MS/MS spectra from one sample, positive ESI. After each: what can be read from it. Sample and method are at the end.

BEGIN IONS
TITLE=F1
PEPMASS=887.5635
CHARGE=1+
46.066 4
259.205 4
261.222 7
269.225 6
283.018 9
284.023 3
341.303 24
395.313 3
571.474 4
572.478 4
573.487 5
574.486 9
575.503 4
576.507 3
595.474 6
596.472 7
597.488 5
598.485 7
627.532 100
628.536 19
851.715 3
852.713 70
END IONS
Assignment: Likely formula C47H83O13P ([M+H]+, ion C47H84O13P+). Likely class: Glycerophospholipids.
Annotated peaks: 627.532: C41H71O4+; 597.488: C39H65O4+; 575.503: C37H67O4+; 573.487: C37H65O4+; 341.303: C21H41O3+; 269.225: C20H29+; 261.222: C18H29O+; 259.205: C18H27O+

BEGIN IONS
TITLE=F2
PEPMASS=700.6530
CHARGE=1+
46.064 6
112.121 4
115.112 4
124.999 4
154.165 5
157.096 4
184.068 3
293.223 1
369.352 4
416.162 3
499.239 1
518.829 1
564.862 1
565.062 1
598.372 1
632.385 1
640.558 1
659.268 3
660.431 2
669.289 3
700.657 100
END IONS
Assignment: Low-mass fragments fit 115.112 C7H15O+, 46.064 C2H8N+.

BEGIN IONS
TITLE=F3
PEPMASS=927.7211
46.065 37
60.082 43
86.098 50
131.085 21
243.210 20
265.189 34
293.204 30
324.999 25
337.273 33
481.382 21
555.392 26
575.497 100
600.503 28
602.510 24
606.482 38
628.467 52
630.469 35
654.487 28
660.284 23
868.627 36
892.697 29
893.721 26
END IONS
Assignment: Low-mass fragments fit 131.085 C10H11+, 46.065 C2H8N+.

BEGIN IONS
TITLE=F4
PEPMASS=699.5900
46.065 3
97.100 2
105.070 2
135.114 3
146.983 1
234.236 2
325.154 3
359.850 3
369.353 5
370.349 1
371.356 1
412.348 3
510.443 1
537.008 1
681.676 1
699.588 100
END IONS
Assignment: Low-mass fragments fit 105.070 C8H9+, 46.065 C2H8N+.

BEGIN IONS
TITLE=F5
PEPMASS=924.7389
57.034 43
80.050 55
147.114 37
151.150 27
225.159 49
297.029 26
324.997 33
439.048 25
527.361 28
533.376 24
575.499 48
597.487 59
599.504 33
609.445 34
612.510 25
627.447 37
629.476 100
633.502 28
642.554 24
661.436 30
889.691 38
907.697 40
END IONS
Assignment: Low-mass fragments fit 80.050 C5H6N+, 57.034 C3H5O+.

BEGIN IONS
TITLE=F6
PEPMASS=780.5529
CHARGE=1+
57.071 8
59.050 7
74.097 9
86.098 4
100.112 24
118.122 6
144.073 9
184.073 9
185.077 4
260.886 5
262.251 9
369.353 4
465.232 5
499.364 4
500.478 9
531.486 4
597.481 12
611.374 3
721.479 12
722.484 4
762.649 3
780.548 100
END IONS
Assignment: Tentative composition C44H79NO8P+. Likely class: Glycerophospholipids.
Annotated peaks: 780.548: C44H79NO8P+ (precursor); 721.479: C41H70O8P+ (loss of C3H9N); 369.353: C27H45+; 184.073: C5H15NO4P+; 118.122: C6H16NO+; 100.112: C6H14N+; 74.097: C4H12N+; 59.050: C3H7O+

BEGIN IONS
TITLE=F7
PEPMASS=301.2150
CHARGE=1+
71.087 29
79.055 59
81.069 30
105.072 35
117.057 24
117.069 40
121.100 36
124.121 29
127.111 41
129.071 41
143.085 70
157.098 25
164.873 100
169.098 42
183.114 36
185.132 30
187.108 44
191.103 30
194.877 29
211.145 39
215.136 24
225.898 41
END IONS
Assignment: Tentative composition C20H29O2+. Much of the strong signal is not assigned to this ion.

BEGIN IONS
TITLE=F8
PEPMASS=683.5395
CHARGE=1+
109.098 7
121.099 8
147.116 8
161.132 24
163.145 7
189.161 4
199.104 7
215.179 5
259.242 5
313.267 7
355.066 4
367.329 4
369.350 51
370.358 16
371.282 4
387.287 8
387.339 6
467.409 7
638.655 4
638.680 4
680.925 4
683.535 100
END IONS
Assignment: Low-mass fragments fit 161.132 C12H17+, 147.116 C11H15+.

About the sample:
Organism or sample type: Homo sapiens
Instrument: 6545 Q-TOF LC/MS
Study: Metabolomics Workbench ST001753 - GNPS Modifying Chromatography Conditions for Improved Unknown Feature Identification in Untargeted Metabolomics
Keywords: GNPS
